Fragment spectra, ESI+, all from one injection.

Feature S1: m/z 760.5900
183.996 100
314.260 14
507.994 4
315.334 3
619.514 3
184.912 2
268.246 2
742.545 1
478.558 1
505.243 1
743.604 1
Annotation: C42H83NO8P+; most likely C42H82NO8P as [M+H]+. No structure assigned. Likely class: Glycerophospholipids. A better scan would help confirm this. Retention time: 61.4 min.

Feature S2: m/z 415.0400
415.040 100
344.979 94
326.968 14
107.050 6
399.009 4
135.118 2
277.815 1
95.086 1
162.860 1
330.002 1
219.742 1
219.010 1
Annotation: Reads as inorganic or metal-containing ion. Retention time: 63.4 min.

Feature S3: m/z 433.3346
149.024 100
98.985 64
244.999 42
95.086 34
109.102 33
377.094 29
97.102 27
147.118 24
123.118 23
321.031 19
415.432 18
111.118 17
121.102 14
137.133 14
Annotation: Tentative composition C27H45O4+. Retention time: 62.8 min.
Peak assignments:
- 95.086 C7H11+
- 97.102 C7H13+
- 109.102 C8H13+
- 111.118 C8H15+
- 121.102 C9H13+
- 123.118 C9H15+
- 137.133 C10H17+
- 147.118 C11H15+
- 149.024 C8H5O3+

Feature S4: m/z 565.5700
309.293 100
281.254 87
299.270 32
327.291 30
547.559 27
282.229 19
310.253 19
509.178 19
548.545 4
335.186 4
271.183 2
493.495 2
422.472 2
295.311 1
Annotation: Ion formula C36H73N2O2+; adduct and structure open. A better scan would help confirm this. Retention time: 60.4 min.

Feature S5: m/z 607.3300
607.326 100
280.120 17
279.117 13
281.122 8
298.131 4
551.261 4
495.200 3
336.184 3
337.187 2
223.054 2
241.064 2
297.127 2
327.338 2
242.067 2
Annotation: Formula: undetermined. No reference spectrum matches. Retention time: 63.3 min.

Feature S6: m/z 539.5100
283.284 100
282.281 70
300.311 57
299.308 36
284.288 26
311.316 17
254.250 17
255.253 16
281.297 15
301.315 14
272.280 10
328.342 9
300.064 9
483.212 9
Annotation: Tentative composition C34H67O4+. The call may need more than this one scan. Some main peaks are unassigned, so the spectrum may be mixed. Retention time: 62.8 min.

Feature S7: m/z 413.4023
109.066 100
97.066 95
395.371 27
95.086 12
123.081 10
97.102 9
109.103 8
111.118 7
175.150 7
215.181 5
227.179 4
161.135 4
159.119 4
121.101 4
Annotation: C26H53O3+; most likely C26H52O3 as [M+H]+. No structure assigned. Retention time: 62.6 min.
Peak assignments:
- 95.086 C7H11+
- 97.066 C6H9O+
- 97.102 C7H13+
- 109.066 C7H9O+
- 109.103 C8H13+
- 111.118 C8H15+
- 121.101 C9H13+
- 123.081 C8H11O+
- 175.150 C13H19+

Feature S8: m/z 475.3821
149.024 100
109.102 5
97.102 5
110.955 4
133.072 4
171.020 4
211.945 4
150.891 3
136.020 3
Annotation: C30H51O4+; most likely C30H50O4 as [M+H]+. No structure assigned. Retention time: 60.3 min.
Peak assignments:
- 97.102 C7H13+
- 109.102 C8H13+
- 149.024 C8H5O3+
Possible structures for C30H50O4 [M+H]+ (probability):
- Diundecyl phthalate, CCCCCCCCCCCOC(=O)c1ccccc1C(=O)OCCCCCCCCCCC, p=0.30
- bis(9-methyldecyl) benzene-1,2-dicarboxylate, CC(C)CCCCCCCCOC(=O)c1ccccc1C(=O)OCCCCCCCCC(C)C, p=0.11
- 2-docosoxycarbonylbenzoic acid, CCCCCCCCCCCCCCCCCCCCCCOC(=O)c1ccccc1C(=O)O, p=0.08
- 1-O-decyl 2-O-dodecyl benzene-1,2-dicarboxylate, CCCCCCCCCCCCOC(=O)c1ccccc1C(=O)OCCCCCCCCCC, p=0.05
- diundecan-2-yl benzene-1,2-dicarboxylate, CCCCCCCCCC(C)OC(=O)c1ccccc1C(=O)OC(C)CCCCCCCCC, p=0.04
- something else, p=0.42

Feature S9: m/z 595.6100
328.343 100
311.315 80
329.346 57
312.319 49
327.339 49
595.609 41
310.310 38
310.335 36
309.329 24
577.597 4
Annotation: Tentative composition C38H77N2O2+. The selected precursor is its M+2 isotope peak. Retention time: 63.1 min.

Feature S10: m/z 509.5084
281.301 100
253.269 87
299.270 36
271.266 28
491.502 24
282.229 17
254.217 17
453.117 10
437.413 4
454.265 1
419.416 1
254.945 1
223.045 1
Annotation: Ion formula C32H65N2O2+; adduct and structure open. A better scan would help confirm this. Some main peaks are unassigned, so the spectrum may be mixed. Retention time: 62.5 min.

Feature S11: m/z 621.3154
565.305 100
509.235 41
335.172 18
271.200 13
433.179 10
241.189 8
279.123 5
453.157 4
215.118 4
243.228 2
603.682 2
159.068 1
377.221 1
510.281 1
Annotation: Ion formula C33H51O7P2+; adduct and structure open. A better scan would help confirm this. Some main peaks are unassigned, so the spectrum may be mixed. Retention time: 63.3 min.

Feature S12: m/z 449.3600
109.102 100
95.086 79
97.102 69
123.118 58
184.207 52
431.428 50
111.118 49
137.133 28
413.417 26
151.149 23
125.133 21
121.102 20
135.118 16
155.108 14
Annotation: Small ions: 155.108 C9H15O2+, 151.149 C11H19+, 137.133 C10H17+, 135.118 C10H15+, 125.133 C9H17+, 123.118 C9H15+, 121.102 C9H13+, 111.118 C8H15+, 109.102 C8H13+, 97.102 C7H13+, 95.086 C7H11+. Formula candidates: C27H49N2OS+ (score 0.09, explains 79%). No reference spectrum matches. Retention time: 62.9 min.

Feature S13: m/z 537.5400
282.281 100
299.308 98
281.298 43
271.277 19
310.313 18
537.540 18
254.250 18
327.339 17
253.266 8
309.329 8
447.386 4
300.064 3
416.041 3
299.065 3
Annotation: C34H69N2O2+; most likely C34H68N2O2 as [M+H]+. No structure assigned. Retention time: 62.1 min.
Peak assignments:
- 253.266 C16H33N2+
- 254.250 C16H32NO+
- 271.277 C16H35N2O+
- 281.298 C18H37N2+
- 282.281 C18H36NO+
- 299.308 C18H39N2O+
- 309.329 C20H41N2+
- 310.313 C20H40NO+
- 327.339 C20H43N2O+
- 537.540 precursor
Possible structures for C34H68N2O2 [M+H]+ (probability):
- N-[2-(hexadecanoylamino)ethyl]hexadecanamide, CCCCCCCCCCCCCCCC(=O)NCCNC(=O)CCCCCCCCCCCCCCC, p=0.30
- CCCCCCCCCCCCCCCCCC(=O)NCCNC(=O)CCCCCCCCCCCCC (in silico), p=0.04
- something else, p=0.66

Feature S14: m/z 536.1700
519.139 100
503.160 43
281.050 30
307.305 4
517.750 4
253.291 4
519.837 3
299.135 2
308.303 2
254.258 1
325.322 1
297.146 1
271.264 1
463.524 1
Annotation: Reads as siloxane background ion. A better scan would help confirm this. Retention time: 63.0 min.

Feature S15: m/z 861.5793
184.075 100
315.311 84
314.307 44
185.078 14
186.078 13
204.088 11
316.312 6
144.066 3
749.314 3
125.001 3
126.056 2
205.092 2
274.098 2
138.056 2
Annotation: A weak lead: PC 40:9;O, C48H78NO9P, [M+NH4]+. A better scan would help confirm this. Retention time: 62.6 min.
Peak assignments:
- 184.075 C5H15NO4P+
- 204.088 C8H14NO5+
- 314.307 C19H40NO2+

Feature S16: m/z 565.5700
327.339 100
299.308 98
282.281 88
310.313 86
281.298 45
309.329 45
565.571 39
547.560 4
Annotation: Likely N-[2-(hexadecanoylamino)ethyl]octadecanamide, CCCCCCCCCCCCCCCCCC(=O)NCCNC(=O)CCCCCCCCCCCCCCC or a close isomer (C36H72N2O2, [M+H]+). Retention time: 61.3 min.
Peak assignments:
- 281.298 C18H37N2+
- 282.281 C18H36NO+
- 299.308 C18H39N2O+
- 309.329 C20H41N2+
- 310.313 C20H40NO+
- 327.339 C20H43N2O+
- 565.571 precursor
Possible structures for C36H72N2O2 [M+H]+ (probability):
- N-[2-(hexadecanoylamino)ethyl]octadecanamide, CCCCCCCCCCCCCCCCCC(=O)NCCNC(=O)CCCCCCCCCCCCCCC, p=0.73
- something else, p=0.27

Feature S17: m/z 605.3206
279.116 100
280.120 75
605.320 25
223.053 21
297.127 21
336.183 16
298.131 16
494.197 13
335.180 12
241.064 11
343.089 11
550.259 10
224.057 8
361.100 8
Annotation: Likely Bis (2,4-di-tert-butylphenyl) pentaerythritol diphosphite, CC(C)(C)c1ccc(OP2OCC3(CO2)COP(Oc2ccc(C(C)(C)C)cc2C(C)(C)C)OC3)c(C(C)(C)C)c1 or a close isomer (C33H50O6P2, [M+H]+). Retention time: 62.1 min.

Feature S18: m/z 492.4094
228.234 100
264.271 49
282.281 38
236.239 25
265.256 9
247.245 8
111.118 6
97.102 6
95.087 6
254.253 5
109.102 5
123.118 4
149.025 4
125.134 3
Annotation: Formula candidates: C30H54NO4+ (score 0.89, explains 82%). Top candidate: [M+H]+ of C30H53NO4. If C30H54NO4+: peaks explained: 282.281 C18H36NO+, 265.256 C18H33O+, 264.271 C18H34N+, 247.245 C18H31+, 236.239 C16H30N+, 228.234 C14H30NO+, 149.025 C8H5O3+, 123.118 C9H15+, 111.118 C8H15+, 109.102 C8H13+, 97.102 C7H13+, 95.087 C7H11+. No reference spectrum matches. Retention time: 61.1 min.

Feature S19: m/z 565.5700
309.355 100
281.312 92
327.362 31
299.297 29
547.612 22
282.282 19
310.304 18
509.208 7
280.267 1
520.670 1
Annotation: Ion formula C36H73N2O2+; adduct and structure open. A better scan would help confirm this. Retention time: 62.4 min.

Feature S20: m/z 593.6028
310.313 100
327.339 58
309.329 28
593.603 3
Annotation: Likely CCCCCCCCCCCCCCCCCC(=O)NCCNC(=O)CCCCCCCCCCCCCCCCC or a close isomer (C38H76N2O2, [M+H]+). Retention time: 62.9 min.
Peak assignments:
- 309.329 C20H41N2+
- 310.313 C20H40NO+
- 327.339 C20H43N2O+
- 593.603 precursor
Possible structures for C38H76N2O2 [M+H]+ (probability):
- CCCCCCCCCCCCCCCCCC(=O)NCCNC(=O)CCCCCCCCCCCCCCCCC, p=0.75
- something else, p=0.25

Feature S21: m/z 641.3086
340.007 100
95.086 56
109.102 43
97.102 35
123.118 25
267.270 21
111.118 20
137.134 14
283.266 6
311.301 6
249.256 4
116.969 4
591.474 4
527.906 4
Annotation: Small ions: 137.134 C10H17+, 123.118 C9H15+, 111.118 C8H15+, 109.102 C8H13+, 97.102 C7H13+, 95.086 C7H11+. Formula: undetermined. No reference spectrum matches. Retention time: 61.4 min.

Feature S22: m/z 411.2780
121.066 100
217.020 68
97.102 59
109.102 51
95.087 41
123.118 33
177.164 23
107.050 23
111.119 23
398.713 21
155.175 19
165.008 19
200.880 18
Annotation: Tentative composition C23H39O6+. Retention time: 62.3 min.
Peak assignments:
- 95.087 C7H11+
- 97.102 C7H13+
- 107.050 C7H7O+
- 109.102 C8H13+
- 111.119 C8H15+
- 121.066 C8H9O+
- 123.118 C9H15+
Possible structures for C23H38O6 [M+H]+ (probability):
- CCC(=CC(CC)C(OCOC)C(C)C(O)CO)COCc1ccc(OC)cc1, p=0.12
- CC(=O)OC1CCC(=CC(=O)O)COC1(C)CCCC(C)C(C)(O)CC=C(C)C, p=0.07
- Myelochroic acid, C=C1C(=O)OC(CCCCCCCCCCCCCCCOC(C)=O)C1C(=O)O, p=0.04
- something else, p=0.77

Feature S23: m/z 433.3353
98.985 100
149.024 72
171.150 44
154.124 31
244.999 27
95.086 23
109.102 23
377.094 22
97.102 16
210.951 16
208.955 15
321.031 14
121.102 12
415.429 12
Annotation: Tentative composition C27H45O4+. Retention time: 61.6 min.

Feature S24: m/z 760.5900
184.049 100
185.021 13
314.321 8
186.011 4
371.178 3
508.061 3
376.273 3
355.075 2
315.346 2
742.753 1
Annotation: Ion formula C42H83NO8P+; adduct and structure open. A better scan would help confirm this. Retention time: 62.4 min.

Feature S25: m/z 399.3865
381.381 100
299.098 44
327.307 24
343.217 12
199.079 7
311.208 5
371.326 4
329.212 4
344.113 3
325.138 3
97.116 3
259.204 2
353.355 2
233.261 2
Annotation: Tentative composition C25H51O3+. A better scan would help confirm this. Retention time: 61.1 min.

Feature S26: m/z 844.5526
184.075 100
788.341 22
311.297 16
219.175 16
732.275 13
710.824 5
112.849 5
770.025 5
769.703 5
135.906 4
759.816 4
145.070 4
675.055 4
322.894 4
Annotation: Tentative composition C48H79NO9P+. A better scan would help confirm this. Retention time: 61.8 min.
Peak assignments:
- 184.075 C5H15NO4P+
- 219.175 C15H23O+
- 311.297 C20H39O2+

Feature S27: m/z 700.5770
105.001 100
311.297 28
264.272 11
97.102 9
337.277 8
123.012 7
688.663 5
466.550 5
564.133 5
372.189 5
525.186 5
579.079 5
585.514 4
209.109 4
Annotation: Tentative composition C40H78NO8+. A better scan would help confirm this. Some main peaks are unassigned, so the spectrum may be mixed. Retention time: 61.5 min.

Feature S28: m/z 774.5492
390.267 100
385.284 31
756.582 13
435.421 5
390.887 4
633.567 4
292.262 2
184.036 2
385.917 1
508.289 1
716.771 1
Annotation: Ion formula C45H77NO7P+; adduct and structure open. Likely class: Glycerophospholipids. A better scan would help confirm this. Retention time: 63.3 min.
Peak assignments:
- 390.267 C23H36NO4+
- 435.421 C29H55O2+

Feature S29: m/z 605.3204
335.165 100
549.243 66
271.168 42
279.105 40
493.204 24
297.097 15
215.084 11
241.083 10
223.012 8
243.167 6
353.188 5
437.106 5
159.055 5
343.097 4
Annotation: Ion formula C33H51O6P2+; adduct and structure open. A better scan would help confirm this. Retention time: 62.7 min.

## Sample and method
Sample origin: Mus musculus
Mass spectrometer: LTQ Orbitrap Velos
Preparation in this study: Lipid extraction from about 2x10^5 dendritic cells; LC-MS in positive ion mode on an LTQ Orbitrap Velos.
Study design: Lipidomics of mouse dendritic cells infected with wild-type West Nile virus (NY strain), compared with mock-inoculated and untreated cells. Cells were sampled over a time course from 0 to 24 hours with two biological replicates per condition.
Time: 24 h
Material: dendritic cells
Treatment: West Nile virus wild type (WNV-NY)
Method: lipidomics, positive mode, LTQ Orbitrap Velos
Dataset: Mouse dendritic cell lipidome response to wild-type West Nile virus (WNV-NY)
